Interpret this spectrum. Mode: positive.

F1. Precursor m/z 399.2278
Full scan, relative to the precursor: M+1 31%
130.0653 (rel. 6) C9H8N+,
160.0507 (rel. 4),
160.0763 (rel. 6) C10H10NO+,
177.0083 (rel. 5),
178.0536 (rel. 4),
178.0779 (rel. 49) C14H10+•,
179.0860 (rel. 100) C14H11+,
180.0891 (rel. 20),
304.8745 (rel. 22)
-> Likely formula C23H30N2O4 ([M+H]+, ion C23H31N2O4+). Observed at 595 s. Energy setting: 55.
Possible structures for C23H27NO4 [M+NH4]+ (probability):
O=C(O)CCCCCCCNC(=O)OCC1c2ccccc2-c2ccccc21: 0.10
2-(9H-fluoren-9-ylmethoxycarbonylamino)octanoic acid, CCCCCCC(NC(=O)OCC1c2ccccc2-c2ccccc21)C(=O)O: 0.06
CCC(C)C(C(=O)O)N(CC)C(=O)OCC1c2ccccc2-c2ccccc21: 0.06
none of these: 0.78

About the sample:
Sample origin: Bacteroides fragilis
Instrument: Thermo Q-Exactive HF
Run details: material: microbial cells; treatment: 13C-labelled inulin tracer; time: 24 h; method: Fmoc-derivatization-LC-HRMS; strain: ATCC 25285; sample source: Bacteroides fragilis cells
Project: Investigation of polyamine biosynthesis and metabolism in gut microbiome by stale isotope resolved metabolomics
